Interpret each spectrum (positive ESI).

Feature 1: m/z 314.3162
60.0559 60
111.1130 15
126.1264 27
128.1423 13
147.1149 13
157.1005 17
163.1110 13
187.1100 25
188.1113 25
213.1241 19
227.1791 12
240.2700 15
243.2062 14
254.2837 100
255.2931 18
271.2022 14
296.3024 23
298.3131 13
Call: Ranked ion formulas (unconfirmed): C18H40N3O+ (40% of fragment height). The first would be C18H39N3O as [M+H]+. Assuming C18H40N3O+: main product ions: 254.2837 C17H36N+, 163.1110 C11H15O+. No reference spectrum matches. Eluted at 2.7 min.

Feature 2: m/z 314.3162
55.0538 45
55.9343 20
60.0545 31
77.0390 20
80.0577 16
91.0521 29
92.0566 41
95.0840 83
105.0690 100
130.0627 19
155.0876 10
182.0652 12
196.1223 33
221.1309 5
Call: By mass alone: 105.0690 C8H9+, 77.0390 C6H5+, 55.0538 C4H7+. No confident formula. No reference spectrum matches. Eluted at 2.7 min.

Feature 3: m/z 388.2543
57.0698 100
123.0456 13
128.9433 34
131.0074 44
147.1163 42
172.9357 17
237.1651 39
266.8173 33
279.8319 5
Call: Ion formula C16H38NO9+; adduct and structure open. This scan alone may not settle the call. Some main peaks are unassigned, so the spectrum may be mixed. Eluted at 2.7 min.

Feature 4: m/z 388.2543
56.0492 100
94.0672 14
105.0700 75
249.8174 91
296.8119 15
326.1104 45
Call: Ion formula C16H38NO9+; adduct and structure open. Likely class: Organooxygen compounds. This scan alone may not settle the call. (p = 0.98). Eluted at 2.7 min.
Peaks: 105.0700 C8H9+

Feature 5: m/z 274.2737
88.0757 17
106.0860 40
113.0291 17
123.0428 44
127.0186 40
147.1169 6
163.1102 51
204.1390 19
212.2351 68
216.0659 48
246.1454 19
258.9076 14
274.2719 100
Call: By mass alone: 106.0860 C4H12NO2+, 88.0757 C4H10NO+. No confident formula. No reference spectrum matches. Eluted at 2.7 min.

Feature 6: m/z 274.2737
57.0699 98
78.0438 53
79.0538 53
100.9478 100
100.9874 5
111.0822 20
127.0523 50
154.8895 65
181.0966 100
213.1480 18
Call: Ion formula probably C16H36NO2+. Some main peaks are unassigned, so the spectrum may be mixed. Eluted at 2.7 min.

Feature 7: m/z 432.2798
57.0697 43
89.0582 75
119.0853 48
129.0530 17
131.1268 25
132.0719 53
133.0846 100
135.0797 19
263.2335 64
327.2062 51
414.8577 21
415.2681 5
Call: Ion formula probably C18H42NO10+. This scan alone may not settle the call. Eluted at 2.7 min.

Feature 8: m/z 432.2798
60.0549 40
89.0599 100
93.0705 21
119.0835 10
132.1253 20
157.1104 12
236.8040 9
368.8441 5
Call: Ion formula probably C18H42NO10+. This scan alone may not settle the call. (p = 0.85). Eluted at 2.7 min.
Peaks: 93.0705 C7H9+ | 89.0599 C4H9O2+

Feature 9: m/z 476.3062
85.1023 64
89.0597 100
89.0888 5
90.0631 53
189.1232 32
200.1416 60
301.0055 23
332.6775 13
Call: [M+NH4]+ of C20H42O11, probably decaethylene glycol, OCCOCCOCCOCCOCCOCCOCCOCCOCCOCCO. Eluted at 2.7 min.

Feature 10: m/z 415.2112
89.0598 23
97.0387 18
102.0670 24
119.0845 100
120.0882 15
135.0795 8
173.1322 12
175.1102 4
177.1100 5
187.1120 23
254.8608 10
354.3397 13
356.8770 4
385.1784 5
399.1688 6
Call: Ion formula probably C24H31O6+. (p = 0.80). Eluted at 2.7 min.
Peaks: 187.1120 C13H15O+ | 173.1322 C13H17+ | 135.0795 C9H11O+ | 119.0845 C9H11+

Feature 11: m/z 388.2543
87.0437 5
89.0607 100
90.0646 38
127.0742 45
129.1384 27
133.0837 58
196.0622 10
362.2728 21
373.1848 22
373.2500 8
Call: Ion formula probably C16H38NO9+. Some main peaks are unassigned, so the spectrum may be mixed. Eluted at 2.7 min.

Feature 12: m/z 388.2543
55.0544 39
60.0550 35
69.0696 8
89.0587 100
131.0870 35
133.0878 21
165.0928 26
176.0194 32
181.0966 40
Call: Ion formula probably C16H38NO9+. Eluted at 2.7 min.

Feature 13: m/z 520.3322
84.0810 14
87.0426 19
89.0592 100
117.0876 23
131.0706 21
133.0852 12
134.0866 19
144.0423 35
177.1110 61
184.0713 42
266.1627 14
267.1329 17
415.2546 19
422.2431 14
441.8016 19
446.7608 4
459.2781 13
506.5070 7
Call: By mass alone: 131.0706 C6H11O3+, 89.0592 C4H9O2+, 84.0810 C5H10N+. Possible markers: 89.0592 (polyethylene glycol unit). No confident formula. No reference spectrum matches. Eluted at 2.7 min.

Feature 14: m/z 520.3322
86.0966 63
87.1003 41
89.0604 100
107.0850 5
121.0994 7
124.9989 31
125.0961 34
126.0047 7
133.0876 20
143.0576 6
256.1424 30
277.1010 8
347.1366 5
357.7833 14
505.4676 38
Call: Ion formula probably C22H50NO12+. (p = 0.74). Eluted at 2.7 min.
Peaks: 125.0961 C8H13O+ | 107.0850 C8H11+ | 89.0604 C4H9O2+

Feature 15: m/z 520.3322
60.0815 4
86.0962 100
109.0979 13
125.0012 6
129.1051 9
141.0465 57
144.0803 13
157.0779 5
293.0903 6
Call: Ion formula probably C22H50NO12+. This scan alone may not settle the call. (p = 0.73). Eluted at 2.7 min.

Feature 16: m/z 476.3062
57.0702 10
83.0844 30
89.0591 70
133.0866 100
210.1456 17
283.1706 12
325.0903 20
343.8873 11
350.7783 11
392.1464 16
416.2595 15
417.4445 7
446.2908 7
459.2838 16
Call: [M+NH4]+ of C20H42O11, probably decaethylene glycol, OCCOCCOCCOCCOCCOCCOCCOCCOCCOCCO. (p = 0.87). Eluted at 2.7 min.
Peaks: 133.0866 C6H13O3+ (piece *CCOCCOCCO) | 89.0591 C4H9O2+ (piece *CCOCCO) | 57.0702 C4H9+
Structure candidates for C20H42O11 [M+NH4]+, most likely first: decaethylene glycol, OCCOCCOCCOCCOCCOCCOCCOCCOCCOCCO (0.87) | none of these (0.13)

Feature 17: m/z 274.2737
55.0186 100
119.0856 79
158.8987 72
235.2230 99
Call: Ion formula probably C16H36NO2+. Eluted at 2.7 min.

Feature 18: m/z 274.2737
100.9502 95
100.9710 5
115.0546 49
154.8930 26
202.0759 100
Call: Ion formula probably C16H36NO2+. Some main peaks are unassigned, so the spectrum may be mixed. Eluted at 2.7 min.

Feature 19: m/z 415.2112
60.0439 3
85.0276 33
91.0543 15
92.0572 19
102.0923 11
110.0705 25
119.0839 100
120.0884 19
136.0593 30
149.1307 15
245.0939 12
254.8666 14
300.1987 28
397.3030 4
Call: Ion formula probably C24H31O6+. Some main peaks are unassigned, so the spectrum may be mixed. Eluted at 2.8 min.

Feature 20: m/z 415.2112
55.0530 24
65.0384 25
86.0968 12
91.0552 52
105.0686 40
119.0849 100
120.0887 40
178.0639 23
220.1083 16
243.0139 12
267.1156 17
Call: By mass alone: 119.0849 C9H11+, 86.0968 C5H12N+, 65.0384 C5H5+. No confident formula. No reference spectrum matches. Eluted at 2.8 min.

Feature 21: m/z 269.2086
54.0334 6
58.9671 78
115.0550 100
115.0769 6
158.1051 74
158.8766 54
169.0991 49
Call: By mass alone: 54.0334 C3H4N+. No confident formula. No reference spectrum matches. Eluted at 2.8 min.

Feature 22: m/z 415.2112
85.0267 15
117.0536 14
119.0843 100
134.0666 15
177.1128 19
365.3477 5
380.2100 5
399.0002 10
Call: Ion formula probably C24H31O6+. Eluted at 2.8 min.

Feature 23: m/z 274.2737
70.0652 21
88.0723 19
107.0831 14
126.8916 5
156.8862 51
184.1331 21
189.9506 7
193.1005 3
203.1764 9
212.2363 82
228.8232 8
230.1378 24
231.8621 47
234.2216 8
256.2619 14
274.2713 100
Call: Precursor loses H2O to 256.2619. By mass alone: 70.0652 C4H8N+. Possible markers: 70.0652 (proline immonium). No confident formula. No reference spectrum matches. Eluted at 2.8 min.

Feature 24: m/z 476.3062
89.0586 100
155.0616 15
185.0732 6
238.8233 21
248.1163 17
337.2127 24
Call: Ion formula probably C20H46NO11+. This scan alone may not settle the call. Eluted at 2.8 min.

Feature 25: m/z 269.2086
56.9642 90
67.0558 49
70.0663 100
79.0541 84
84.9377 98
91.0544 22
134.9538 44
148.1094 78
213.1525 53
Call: No confident formula. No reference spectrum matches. Eluted at 2.8 min.

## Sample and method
Species: Tunicata
MS platform: 6545 Q-TOF LC/MS
Preparation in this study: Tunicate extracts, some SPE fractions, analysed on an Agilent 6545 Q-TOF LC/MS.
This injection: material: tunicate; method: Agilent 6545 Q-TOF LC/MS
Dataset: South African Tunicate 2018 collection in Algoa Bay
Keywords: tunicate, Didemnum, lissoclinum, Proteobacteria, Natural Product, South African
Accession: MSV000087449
